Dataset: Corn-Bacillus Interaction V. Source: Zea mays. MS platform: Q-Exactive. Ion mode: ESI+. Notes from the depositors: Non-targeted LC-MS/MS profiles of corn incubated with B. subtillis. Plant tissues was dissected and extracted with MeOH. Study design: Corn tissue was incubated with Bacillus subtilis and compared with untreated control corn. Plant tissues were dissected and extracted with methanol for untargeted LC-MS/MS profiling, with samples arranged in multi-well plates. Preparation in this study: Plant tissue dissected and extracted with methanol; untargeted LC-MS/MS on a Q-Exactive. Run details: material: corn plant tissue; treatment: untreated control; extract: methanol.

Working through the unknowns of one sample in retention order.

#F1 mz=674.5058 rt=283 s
**Low** 99.0805 [C6H11O+], 101.0962 [C6H13O+], 176.1364, 291.2160, 448.3506
**Mid** 115.0754 [C6H11O2+], 118.0943, 233.1748 [C12H25O4+], 447.3470
**High** 175.1330 [C9H19O3+]
**Top** 117.0910 [C6H13O2+]
[M+NH4]+ of C33H68O12, probably PPG (11), CC(O)COC(C)COC(C)COC(C)COC(C)COC(C)COC(C)COC(C)COC(C)COC(C)COC(C)CO. Likely class: Organooxygen compounds.
Structure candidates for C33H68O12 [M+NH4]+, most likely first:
PPG (11), CC(O)COC(C)COC(C)COC(C)COC(C)COC(C)COC(C)COC(C)COC(C)COC(C)COC(C)CO: 0.71
something else: 0.29

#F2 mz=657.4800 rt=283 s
**Low** 87.0451, 89.0597 [C4H9O2+], 97.0650, 101.0962, 133.0858, 176.1362, 177.1141, 448.3517
**Mid** 99.0804 [C6H11O+], 115.0754 [C6H11O2+], 118.0943, 233.1749 [C12H25O4+], 447.3473
**High** 175.1329 [C9H19O3+]
**Top** 117.0910 [C6H13O2+]
[M+H]+ of C33H68O12, probably PPG (11), CC(O)COC(C)COC(C)COC(C)COC(C)COC(C)COC(C)COC(C)COC(C)COC(C)COC(C)CO. Likely class: Organooxygen compounds.
Structure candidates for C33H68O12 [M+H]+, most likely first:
PPG (11), CC(O)COC(C)COC(C)COC(C)COC(C)COC(C)COC(C)COC(C)COC(C)COC(C)COC(C)CO: 0.88
something else: 0.12

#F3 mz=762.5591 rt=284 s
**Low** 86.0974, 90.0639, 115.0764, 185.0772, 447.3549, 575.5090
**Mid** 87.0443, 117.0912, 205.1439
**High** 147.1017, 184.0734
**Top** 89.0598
Fragments with one fitting formula: 89.0598 C4H9O2+, 87.0443 C4H7O2+. Possible markers: 89.0598 (polyethylene glycol unit).

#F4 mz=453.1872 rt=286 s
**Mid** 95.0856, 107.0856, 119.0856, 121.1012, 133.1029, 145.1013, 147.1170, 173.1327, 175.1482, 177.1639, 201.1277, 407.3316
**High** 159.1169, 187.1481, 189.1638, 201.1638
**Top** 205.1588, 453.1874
Candidate ion formulas, none certain: C21H29N2O9+, score 0.16; C33H25O2+, score 0.10. Fragments with one fitting formula: 173.1327 C13H17+, 159.1169 C12H15+, 147.1170 C11H15+, 145.1013 C11H13+, 121.1012 C9H13+, 119.0856 C9H11+, 107.0856 C8H11+, 95.0856 C7H11+.

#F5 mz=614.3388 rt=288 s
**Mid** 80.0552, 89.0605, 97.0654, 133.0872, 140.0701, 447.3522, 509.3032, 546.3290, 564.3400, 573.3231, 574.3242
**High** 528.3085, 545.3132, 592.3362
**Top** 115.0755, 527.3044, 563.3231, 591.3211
Fragments with one fitting formula: 97.0654 C6H9O+, 89.0605 C4H9O2+. Possible markers: 89.0605 (polyethylene glycol unit).

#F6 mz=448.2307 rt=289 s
**Mid** 84.0453, 95.0865 [C7H11+], 96.0446, 107.0868, 121.1027, 134.0697, 135.0806 [C9H11O+], 147.0462, 151.0772, 155.0724 [C11H9N+•], 249.1854 [C16H25O2+], 279.1277, 364.2852
**High** 119.0856 [C9H11+], 120.0890, 126.0565
**Top** 133.0648 [C9H9O+], 144.0657
Ion formula probably C24H34NO7+. This scan alone may not settle the call.

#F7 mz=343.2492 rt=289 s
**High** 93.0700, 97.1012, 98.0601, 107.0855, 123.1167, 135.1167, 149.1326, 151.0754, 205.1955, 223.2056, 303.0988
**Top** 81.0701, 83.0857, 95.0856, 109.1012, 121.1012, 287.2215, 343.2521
Candidate ion formulas, none certain: C20H31N4O+, score 0.15. Fragments with one fitting formula: 149.1326 C11H17+, 135.1167 C10H15+, 123.1167 C9H15+, 121.1012 C9H13+, 109.1012 C8H13+, 107.0855 C8H11+, 97.1012 C7H13+, 95.0856 C7H11+, 93.0700 C7H9+, 83.0857 C6H11+, 81.0701 C6H9+.

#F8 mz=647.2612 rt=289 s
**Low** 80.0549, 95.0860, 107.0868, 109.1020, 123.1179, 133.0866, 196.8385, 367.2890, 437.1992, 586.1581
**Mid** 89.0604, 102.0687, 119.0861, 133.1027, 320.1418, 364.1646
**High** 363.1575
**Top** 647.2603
Fragments with one fitting formula: 133.0866 C6H13O3+, 119.0861 C9H11+, 109.1020 C8H13+, 95.0860 C7H11+, 89.0604 C4H9O2+. Possible markers: 89.0604 (polyethylene glycol unit).

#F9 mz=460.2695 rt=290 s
**Low** 129.0546, 136.0838, 147.0652, 281.1379, 415.2116 [C24H31O6+ (C2H7N lost)]
**Mid** 107.0856 [C8H11+], 120.0888
**High** 135.0804 [C9H11O+]
**Top** 119.0856 [C9H11+]
Ion formula probably C26H38NO6+. This scan alone may not settle the call.

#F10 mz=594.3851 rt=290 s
**Mid** 89.0598 [C4H9O2+], 133.0860 [C6H13O3+], 145.0691, 178.1235 [C11H16NO+], 334.2745, 346.2732, 352.2844 [C21H38NO3+], 365.2885, 394.2950, 413.3083, 431.3187
**High** 84.0445 [C4H6NO+], 96.0444 [C5H6NO+], 126.0551 [C6H8NO2+], 364.2848, 412.3061 [C23H42NO5+]
**Top** 144.0656 [C6H10NO3+], 430.3164 [C23H44NO6+]
Likely formula C29H55NO11 ([M+H]+, ion C29H56NO11+).

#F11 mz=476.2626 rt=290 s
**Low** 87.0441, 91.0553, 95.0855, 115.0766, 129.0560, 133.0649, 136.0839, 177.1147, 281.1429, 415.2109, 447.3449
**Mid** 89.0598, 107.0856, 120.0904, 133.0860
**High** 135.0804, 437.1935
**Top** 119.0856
Fragments with one fitting formula: 119.0856 C9H11+, 107.0856 C8H11+, 89.0598 C4H9O2+.

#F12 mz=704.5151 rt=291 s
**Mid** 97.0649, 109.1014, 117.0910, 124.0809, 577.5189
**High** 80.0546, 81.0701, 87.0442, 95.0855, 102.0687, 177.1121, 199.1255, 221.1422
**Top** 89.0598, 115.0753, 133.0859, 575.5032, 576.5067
Fragments with one fitting formula: 109.1014 C8H13+, 95.0855 C7H11+, 89.0598 C4H9O2+, 87.0442 C4H7O2+, 81.0701 C6H9+. Possible markers: 89.0598 (polyethylene glycol unit).

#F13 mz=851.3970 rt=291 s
**Low** 81.0702, 95.0856 [C7H11+], 439.1979, 576.5050
**Mid** 575.5045
**High** 438.1970
**Top** 437.1935
Ion formula probably C48H60NaO12+.

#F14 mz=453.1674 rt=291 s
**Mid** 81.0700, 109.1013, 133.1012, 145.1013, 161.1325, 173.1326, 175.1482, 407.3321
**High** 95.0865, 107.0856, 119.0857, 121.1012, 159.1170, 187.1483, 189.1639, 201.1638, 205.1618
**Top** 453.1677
Candidate ion formulas, none certain: C22H30O8P+, score 0.45. Fragments with one fitting formula: 173.1326 C13H17+, 161.1325 C12H17+, 159.1170 C12H15+, 145.1013 C11H13+, 133.1012 C10H13+, 121.1012 C9H13+, 119.0857 C9H11+, 109.1013 C8H13+, 107.0856 C8H11+, 95.0865 C7H11+, 81.0700 C6H9+.

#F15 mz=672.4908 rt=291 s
**Low** 81.0709 [C6H9+], 101.0972, 109.1024, 173.1195, 176.1388, 448.3585
**Mid** 87.0442 [C4H7O2+], 95.0857 [C7H11+], 99.0805 [C6H11O+], 116.0802, 118.0944, 233.1750 [C12H25O4+], 447.3472, 575.5045
**High** 97.0649 [C6H9O+], 175.1330 [C9H19O3+]
**Top** 115.0754 [C6H11O2+], 117.0910 [C6H13O2+]
Likely formula C33H66O12 ([M+NH4]+, ion C33H70NO12+).
Structure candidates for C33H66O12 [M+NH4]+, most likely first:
CC(O)COC(C)COC(C)COC(C)COC(C)COC(C)COC(C)COC(C)COC(C)COC(C)COCC1CO1 (in silico): 0.13
something else: 0.87

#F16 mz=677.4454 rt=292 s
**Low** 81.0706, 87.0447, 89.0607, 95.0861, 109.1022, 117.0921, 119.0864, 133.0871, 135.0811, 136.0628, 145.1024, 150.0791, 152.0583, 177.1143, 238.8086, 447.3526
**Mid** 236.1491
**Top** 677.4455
Composition C33H66NaO12+; not identified further. Another ion of the same compound would help confirm this.

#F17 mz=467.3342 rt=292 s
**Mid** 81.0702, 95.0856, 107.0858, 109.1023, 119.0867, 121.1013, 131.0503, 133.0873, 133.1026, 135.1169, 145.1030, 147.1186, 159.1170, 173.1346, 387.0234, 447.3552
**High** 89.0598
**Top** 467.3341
Fragments with one fitting formula: 159.1170 C12H15+, 135.1169 C10H15+, 121.1013 C9H13+, 107.0858 C8H11+, 95.0856 C7H11+, 89.0598 C4H9O2+, 81.0702 C6H9+. Possible markers: 89.0598 (polyethylene glycol unit).

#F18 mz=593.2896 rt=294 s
**High** 89.0598, 107.0492 [C7H7O+], 133.0649 [C9H9O+], 133.0861, 221.1419, 225.0914 [C15H13O2+], 237.0910 [C16H13O2+], 249.0945, 265.0859 [C17H13O3+], 267.1011 [C17H15O3+], 279.1375 [C19H19O2+], 293.1167 [C19H17O3+]
**Top** 211.0754 [C14H11O2+], 223.0757 [C15H11O2+], 239.0705 [C15H11O3+], 311.1276 [C19H19O4+], 575.2794 [C38H39O5+ (H2O lost)], 576.2842 [C38H40O5+•]
Ion formula probably C38H41O6+.

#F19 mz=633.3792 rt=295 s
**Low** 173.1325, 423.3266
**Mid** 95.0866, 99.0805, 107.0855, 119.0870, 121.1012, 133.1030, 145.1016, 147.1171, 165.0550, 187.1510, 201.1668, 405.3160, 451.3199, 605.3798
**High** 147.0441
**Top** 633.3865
Fragments with one fitting formula: 173.1325 C13H17+, 147.1171 C11H15+, 145.1016 C11H13+, 121.1012 C9H13+, 107.0855 C8H11+, 95.0866 C7H11+.

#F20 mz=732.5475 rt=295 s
**Low** 99.0805 [C6H11O+], 101.0961 [C6H13O+], 176.1363, 234.1779, 291.2159, 448.3504
**Mid** 115.0754 [C6H11O2+], 118.0943, 233.1748 [C12H25O4+], 447.3467
**High** 175.1330 [C9H19O3+]
**Top** 117.0910 [C6H13O2+]
Tentatively PPG (12), CC(O)COC(C)COC(C)COC(C)COC(C)COC(C)COC(C)COC(C)COC(C)COC(C)COC(C)COC(C)CO (C36H74O13, [M+NH4]+). Likely class: Organooxygen compounds.
Structure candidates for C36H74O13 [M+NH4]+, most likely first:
PPG (12), CC(O)COC(C)COC(C)COC(C)COC(C)COC(C)COC(C)COC(C)COC(C)COC(C)COC(C)COC(C)CO: 0.68
OCCCOCCCOCCCOCCCOCCCOCCCOCCCOCCCOCCCOCCCOCCCOCCCO: 0.05
something else: 0.27

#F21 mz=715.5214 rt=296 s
**Low** 79.0545, 83.0858, 97.0648, 101.0962 [C6H13O+], 123.1168
**Mid** 81.0701 [C6H9+], 95.0856 [C7H11+], 99.0805 [C6H11O+], 109.1012 [C8H13+], 115.0755 [C6H11O2+], 118.0944, 233.1745 [C12H25O4+], 447.3470, 448.3507, 576.5073
**High** 175.1331 [C9H19O3+], 575.5038
**Top** 117.0911 [C6H13O2+]
Tentatively PPG (12), CC(O)COC(C)COC(C)COC(C)COC(C)COC(C)COC(C)COC(C)COC(C)COC(C)COC(C)COC(C)CO (C36H74O13, [M+H]+). Likely class: Organooxygen compounds. This scan alone may not settle the call.
Structure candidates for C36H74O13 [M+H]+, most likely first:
PPG (12), CC(O)COC(C)COC(C)COC(C)COC(C)COC(C)COC(C)COC(C)COC(C)COC(C)COC(C)COC(C)CO: 0.64
something else: 0.36

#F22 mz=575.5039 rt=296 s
**Mid** 79.0544 [C6H7+], 85.1013 [C6H13+], 89.0598, 93.0700 [C7H9+], 97.1013 [C7H13+], 105.0698 [C8H9+], 107.0854 [C8H11+], 121.1010 [C9H13+], 135.1170 [C10H15+], 223.0753, 239.2372 [C16H31O+], 447.3485 [C28H47O4+]
**High** 83.0857 [C6H11+], 109.1013 [C8H13+], 123.1169 [C9H15+]
**Top** 81.0701 [C6H9+], 95.0856 [C7H11+], 575.5031 [C37H67O4+ precursor]
Likely formula C37H68O5 ([M+H-H2O]+, ion C37H67O4+). Likely class: Glycerolipids.

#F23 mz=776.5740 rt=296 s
**Low** 87.0451 [C4H7O2+], 102.0686, 104.0797, 131.0715, 147.1181, 184.0765, 219.1614
**Mid** 101.0607 [C5H9O2+], 115.0763 [C6H11O2+], 133.0861 [C6H13O3+], 175.1348, 177.1134, 199.1281, 447.3555
**High** 89.0598 [C4H9O2+], 117.0910 [C6H13O2+], 161.1174 [C8H17O3+]
**Top** 103.0754 [C5H11O2+]
Likely formula C38H78O14 ([M+NH4]+, ion C38H82NO14+).
Structure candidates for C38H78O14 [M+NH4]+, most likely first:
CC(O)COC(C)COC(C)COC(C)COC(C)COC(C)COC(C)COC(C)COC(C)COC(C)COC(C)COC(C)COCCO (in silico): 0.06
CCOCC(O)COC(C)COC(C)COC(C)COC(C)COC(C)COC(C)COC(C)COC(C)COC(C)COC(C)COC(C)CO: 0.06
CC(CO)OCC(C)OCC(C)OCC(C)OCC(C)OCC(C)OCC(C)OCC(C)OCC(C)OCC(C)OCC(C)OCC(C)OCCO (in silico): 0.05
something else: 0.83

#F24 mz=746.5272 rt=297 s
**Low** 115.0755, 175.1330 [C9H19O3+], 447.3470
**Mid** 103.0754 [C5H11O2+], 117.0910 [C6H13O2+], 132.0737, 189.1122 [C9H17O4+]
**Top** 131.0704 [C6H11O3+]
Likely formula C36H72O14 ([M+NH4]+, ion C36H76NO14+).
Structure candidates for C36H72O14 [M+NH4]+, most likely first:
CC(O)COC(C)COC(C)COC(C)COC(C)COC(C)COC(C)COC(C)COC(C)COC(C)COC(C)COC(C)C(=O)O (in silico): 0.10
CC(O)COC(C)COC(C)COC(C)COC(C)COC(C)COC(C)COC(C)COC(C)COC(C)COC(C)COCCC(=O)O: 0.05
something else: 0.85

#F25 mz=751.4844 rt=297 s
**Low** 81.0706, 89.0606, 115.0766, 233.1936, 621.4315, 679.3519, 681.4793 [C35H69O12+ (CH3NaO2 lost)]
**Mid** 680.4645
**High** 679.4611
**Top** 751.4824 [C36H72NaO14+ precursor]
Likely formula C36H72O14 ([M+Na]+, ion C36H72NaO14+). Another ion of the same compound would help confirm this.
